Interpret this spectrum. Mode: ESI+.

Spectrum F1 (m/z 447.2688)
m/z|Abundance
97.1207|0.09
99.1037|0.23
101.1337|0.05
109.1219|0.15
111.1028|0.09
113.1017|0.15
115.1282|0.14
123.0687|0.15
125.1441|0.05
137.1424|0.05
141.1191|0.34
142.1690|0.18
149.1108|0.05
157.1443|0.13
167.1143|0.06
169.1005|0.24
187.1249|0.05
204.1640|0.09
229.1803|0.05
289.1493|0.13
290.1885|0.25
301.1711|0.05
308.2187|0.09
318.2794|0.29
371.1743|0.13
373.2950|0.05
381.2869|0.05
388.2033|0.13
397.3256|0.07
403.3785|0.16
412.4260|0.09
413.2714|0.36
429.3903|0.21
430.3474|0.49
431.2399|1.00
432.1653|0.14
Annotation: Small ions: 169.1005 C13H13+, 157.1443 C7H17N4+. RT 532 s.

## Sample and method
MS platform: LTQ Velos ETD
Sample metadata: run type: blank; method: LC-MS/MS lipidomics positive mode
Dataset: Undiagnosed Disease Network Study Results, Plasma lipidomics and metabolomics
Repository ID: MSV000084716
